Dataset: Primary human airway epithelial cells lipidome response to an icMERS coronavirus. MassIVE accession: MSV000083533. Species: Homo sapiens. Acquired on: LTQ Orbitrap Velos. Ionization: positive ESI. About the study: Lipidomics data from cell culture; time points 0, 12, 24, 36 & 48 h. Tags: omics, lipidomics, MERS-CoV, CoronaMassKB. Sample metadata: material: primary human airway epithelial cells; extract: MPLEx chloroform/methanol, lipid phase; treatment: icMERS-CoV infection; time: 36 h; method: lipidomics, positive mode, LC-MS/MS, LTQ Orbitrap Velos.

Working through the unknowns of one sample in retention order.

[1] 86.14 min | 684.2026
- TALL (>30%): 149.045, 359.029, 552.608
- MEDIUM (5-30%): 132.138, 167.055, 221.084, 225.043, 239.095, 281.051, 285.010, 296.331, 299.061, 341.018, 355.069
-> Reads as siloxane background ion.

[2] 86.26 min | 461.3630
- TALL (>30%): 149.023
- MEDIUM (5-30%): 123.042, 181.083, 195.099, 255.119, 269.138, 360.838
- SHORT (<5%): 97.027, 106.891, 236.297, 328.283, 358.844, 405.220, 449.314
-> Likely formula C29H48O4 ([M+H]+, ion C29H49O4+). Likely class: Benzene and substituted derivatives. A better scan would help confirm this.
Structure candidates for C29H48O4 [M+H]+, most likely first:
0.19 1-O-decyl 2-O-undecyl benzene-1,2-dicarboxylate, CCCCCCCCCCCOC(=O)c1ccccc1C(=O)OCCCCCCCCCC
0.09 2-henicosoxycarbonylbenzoic acid, CCCCCCCCCCCCCCCCCCCCCOC(=O)c1ccccc1C(=O)O
0.72 other
Peak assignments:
149.023 C8H5O3+

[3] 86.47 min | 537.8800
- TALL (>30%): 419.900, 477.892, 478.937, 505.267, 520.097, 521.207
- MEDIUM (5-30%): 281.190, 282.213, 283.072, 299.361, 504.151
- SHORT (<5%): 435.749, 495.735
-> Reads as inorganic or metal-containing ion. A better scan would help confirm this.

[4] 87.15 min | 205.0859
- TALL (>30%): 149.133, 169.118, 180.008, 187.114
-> Best ion formula, uncertain: C12H13O3+.

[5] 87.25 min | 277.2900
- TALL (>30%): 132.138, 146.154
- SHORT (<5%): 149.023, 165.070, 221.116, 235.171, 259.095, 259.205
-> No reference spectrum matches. Formula: undetermined.

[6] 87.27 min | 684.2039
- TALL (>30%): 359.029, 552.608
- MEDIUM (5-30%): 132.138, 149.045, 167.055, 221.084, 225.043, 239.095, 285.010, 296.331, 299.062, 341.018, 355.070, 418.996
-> Reads as siloxane background ion.

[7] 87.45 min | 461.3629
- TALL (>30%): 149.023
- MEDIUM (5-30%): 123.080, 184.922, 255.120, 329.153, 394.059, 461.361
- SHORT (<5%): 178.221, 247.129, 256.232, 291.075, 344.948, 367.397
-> Best ion formula, uncertain: C29H49O4+. This spectrum alone may not be enough to confirm it.
Peak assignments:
123.080 C8H11O+
149.023 C8H5O3+
461.361 precursor

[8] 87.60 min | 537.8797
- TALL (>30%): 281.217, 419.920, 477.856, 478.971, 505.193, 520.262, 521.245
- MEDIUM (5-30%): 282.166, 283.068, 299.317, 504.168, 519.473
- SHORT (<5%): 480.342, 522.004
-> Reads as inorganic or metal-containing ion. A better scan would help confirm this.

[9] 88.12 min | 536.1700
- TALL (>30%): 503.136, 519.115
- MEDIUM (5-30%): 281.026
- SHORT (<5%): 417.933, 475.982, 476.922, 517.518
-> Reads as siloxane background ion. A better scan would help confirm this.

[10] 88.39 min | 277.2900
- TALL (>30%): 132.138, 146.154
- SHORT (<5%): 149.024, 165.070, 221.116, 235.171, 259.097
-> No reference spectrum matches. Formula: undetermined.

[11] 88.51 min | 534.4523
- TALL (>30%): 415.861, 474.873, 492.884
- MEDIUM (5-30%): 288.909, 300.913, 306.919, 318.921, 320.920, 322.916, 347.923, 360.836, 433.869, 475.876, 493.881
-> Best ion formula, uncertain: C33H60NO4+. A better scan would help confirm this.

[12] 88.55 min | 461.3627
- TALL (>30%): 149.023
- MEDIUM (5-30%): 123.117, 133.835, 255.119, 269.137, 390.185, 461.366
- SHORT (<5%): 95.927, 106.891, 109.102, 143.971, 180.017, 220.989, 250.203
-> Likely formula C29H48O4 ([M+H]+, ion C29H49O4+). Likely class: Benzene and substituted derivatives. A better scan would help confirm this.
Structure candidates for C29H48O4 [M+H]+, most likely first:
0.19 1-O-decyl 2-O-undecyl benzene-1,2-dicarboxylate, CCCCCCCCCCCOC(=O)c1ccccc1C(=O)OCCCCCCCCCC
0.09 2-henicosoxycarbonylbenzoic acid, CCCCCCCCCCCCCCCCCCCCCOC(=O)c1ccccc1C(=O)O
0.72 other
Peak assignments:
109.102 C8H13+
123.117 C9H15+
149.023 C8H5O3+
461.366 precursor

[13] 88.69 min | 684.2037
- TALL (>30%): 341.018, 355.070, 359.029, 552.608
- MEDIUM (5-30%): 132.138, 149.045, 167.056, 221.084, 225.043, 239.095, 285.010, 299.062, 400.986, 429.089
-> Reads as siloxane background ion.

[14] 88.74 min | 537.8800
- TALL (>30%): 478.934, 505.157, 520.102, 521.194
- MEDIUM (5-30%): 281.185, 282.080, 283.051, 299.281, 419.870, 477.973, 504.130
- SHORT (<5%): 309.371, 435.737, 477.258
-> Reads as inorganic or metal-containing ion. A better scan would help confirm this.

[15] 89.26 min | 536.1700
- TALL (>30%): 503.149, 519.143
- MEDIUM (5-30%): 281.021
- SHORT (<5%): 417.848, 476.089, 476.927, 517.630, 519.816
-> Reads as siloxane background ion. A better scan would help confirm this.

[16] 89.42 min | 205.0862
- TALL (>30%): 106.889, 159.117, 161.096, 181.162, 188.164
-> Best ion formula, uncertain: C12H13O3+.

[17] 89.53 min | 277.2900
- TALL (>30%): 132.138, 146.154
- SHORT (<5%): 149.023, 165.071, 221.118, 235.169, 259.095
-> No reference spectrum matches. Formula: undetermined.

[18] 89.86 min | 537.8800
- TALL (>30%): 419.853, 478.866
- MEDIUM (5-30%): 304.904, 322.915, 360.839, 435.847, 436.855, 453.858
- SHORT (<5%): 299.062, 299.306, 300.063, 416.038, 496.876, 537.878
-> Reads as inorganic or metal-containing ion.

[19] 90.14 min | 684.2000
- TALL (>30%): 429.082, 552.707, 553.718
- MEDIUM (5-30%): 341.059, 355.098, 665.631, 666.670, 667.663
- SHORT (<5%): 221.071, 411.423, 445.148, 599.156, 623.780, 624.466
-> Reads as siloxane background ion. A better scan would help confirm this.
